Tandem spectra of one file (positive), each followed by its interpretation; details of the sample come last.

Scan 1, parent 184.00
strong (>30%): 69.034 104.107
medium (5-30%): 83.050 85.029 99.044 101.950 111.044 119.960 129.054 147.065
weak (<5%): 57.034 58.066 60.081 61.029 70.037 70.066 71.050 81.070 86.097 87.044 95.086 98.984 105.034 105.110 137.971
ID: No formula scored well. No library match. Observed at 4.6 min.

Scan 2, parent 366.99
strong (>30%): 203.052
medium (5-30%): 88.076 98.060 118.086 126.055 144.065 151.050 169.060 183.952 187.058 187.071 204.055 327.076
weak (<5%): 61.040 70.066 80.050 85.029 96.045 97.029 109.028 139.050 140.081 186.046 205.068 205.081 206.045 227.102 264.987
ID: Low-mass fragments fit 144.065 C6H10NO3+, 126.055 C6H8NO2+, 118.086 C5H12NO2+, 98.060 C5H8NO+, 88.076 C4H10NO+. No formula scored well. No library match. Observed at 4.5 min.

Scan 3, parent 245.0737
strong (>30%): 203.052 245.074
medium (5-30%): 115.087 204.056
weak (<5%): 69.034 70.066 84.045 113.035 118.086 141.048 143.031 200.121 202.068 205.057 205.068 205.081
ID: Low-mass fragments fit 115.087 C5H11N2O+. No formula scored well. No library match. Observed at 4.6 min.

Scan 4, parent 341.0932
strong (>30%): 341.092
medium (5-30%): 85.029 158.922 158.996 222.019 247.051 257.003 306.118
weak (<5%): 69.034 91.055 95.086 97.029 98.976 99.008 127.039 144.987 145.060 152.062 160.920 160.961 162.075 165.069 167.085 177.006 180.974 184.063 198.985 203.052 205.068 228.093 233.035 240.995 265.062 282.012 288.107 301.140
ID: Low-mass fragments fit 145.060 C5H9N2O3+, 127.039 C6H7O3+, 99.008 C4H3O3+, 97.029 C5H5O2+, 95.086 C7H11+, 91.055 C7H7+. No formula scored well. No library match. Observed at 4.6 min.

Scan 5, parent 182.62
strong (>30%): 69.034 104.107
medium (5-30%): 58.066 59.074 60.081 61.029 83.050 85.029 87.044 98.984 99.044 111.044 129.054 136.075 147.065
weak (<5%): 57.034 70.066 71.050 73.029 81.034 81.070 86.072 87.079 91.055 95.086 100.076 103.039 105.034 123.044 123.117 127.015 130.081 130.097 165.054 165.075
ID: No formula scored well. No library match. Observed at 4.5 min.

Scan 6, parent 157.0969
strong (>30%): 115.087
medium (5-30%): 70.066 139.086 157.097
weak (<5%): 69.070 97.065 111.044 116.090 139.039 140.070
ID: Low-mass fragments fit 139.086 C7H11N2O+, 115.087 C5H11N2O+. No formula scored well. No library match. Observed at 4.6 min.

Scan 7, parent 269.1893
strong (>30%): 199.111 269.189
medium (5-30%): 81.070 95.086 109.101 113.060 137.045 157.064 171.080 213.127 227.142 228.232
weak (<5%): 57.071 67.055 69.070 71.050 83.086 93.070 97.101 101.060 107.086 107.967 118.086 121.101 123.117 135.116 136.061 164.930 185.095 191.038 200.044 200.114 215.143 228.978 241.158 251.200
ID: Low-mass fragments fit 135.116 C10H15+, 123.117 C9H15+, 109.101 C8H13+, 107.086 C8H11+, 97.101 C7H13+, 95.086 C7H11+, 93.070 C7H9+. No formula scored well. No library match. Observed at 4.5 min.

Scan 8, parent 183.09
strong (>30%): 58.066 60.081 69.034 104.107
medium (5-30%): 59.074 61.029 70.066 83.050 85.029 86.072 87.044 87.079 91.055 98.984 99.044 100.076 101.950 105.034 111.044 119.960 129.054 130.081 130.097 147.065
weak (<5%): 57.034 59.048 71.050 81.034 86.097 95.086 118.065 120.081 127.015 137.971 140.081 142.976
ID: Low-mass fragments fit 129.054 C6H9O3+, 111.044 C6H7O2+, 104.107 C5H14NO+, 91.055 C7H7+. No formula scored well. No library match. Observed at 4.6 min.

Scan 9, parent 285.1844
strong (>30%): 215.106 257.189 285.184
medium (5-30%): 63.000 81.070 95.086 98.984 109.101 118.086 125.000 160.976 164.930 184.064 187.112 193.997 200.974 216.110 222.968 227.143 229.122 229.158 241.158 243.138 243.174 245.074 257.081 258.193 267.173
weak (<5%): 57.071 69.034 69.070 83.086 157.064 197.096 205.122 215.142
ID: Low-mass fragments fit 109.101 C8H13+, 95.086 C7H11+, 83.086 C6H11+. No formula scored well. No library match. Observed at 4.5 min.

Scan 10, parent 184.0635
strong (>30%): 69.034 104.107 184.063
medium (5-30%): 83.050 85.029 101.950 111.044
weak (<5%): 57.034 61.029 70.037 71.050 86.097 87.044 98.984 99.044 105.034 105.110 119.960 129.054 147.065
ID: Low-mass fragments fit 104.107 C5H14NO+. No formula scored well. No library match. Observed at 4.5 min.

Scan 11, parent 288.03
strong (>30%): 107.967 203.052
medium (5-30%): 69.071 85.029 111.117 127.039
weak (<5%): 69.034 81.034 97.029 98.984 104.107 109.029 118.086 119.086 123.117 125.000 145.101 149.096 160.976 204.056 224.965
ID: Low-mass fragments fit 127.039 C6H7O3+. No formula scored well. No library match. Observed at 4.5 min.

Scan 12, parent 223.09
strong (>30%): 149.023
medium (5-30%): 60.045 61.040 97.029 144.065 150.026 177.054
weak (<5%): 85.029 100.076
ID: No formula scored well. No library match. Observed at 4.6 min.

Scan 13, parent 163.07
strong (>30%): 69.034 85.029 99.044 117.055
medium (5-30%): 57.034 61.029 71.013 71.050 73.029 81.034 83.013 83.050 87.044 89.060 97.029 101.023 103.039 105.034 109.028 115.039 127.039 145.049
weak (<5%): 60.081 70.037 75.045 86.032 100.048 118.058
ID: Low-mass fragments fit 117.055 C5H9O3+, 115.039 C5H7O3+, 103.039 C4H7O3+, 101.023 C4H5O3+, 89.060 C4H9O2+, 87.044 C4H7O2+, 85.029 C4H5O2+. No formula scored well. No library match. Observed at 4.6 min.

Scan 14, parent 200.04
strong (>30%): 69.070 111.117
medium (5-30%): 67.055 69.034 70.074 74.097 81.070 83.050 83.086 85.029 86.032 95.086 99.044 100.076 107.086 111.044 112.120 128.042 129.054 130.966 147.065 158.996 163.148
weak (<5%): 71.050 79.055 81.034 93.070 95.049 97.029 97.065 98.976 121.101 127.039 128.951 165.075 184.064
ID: No formula scored well. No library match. Observed at 4.5 min.

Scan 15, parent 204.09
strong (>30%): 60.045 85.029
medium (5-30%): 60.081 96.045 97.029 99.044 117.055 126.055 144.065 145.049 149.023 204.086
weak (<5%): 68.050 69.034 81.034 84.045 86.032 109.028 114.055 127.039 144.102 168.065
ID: Low-mass fragments fit 96.045 C5H6NO+. No formula scored well. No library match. Observed at 4.6 min.

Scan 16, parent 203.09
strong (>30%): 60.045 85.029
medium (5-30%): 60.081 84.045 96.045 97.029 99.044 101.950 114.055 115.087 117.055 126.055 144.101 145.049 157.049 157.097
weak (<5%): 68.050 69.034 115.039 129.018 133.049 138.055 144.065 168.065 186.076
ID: Low-mass fragments fit 157.097 C7H13N2O2+, 157.049 C7H9O4+, 145.049 C6H9O4+, 126.055 C6H8NO2+, 117.055 C5H9O3+, 99.044 C5H7O2+, 97.029 C5H5O2+, 96.045 C5H6NO+, 84.045 C4H6NO+. No formula scored well. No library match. Observed at 4.6 min.

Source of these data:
Organism: Aspergillus wentii
MS platform: Q Exactive
Study: FAC-MS A terreus
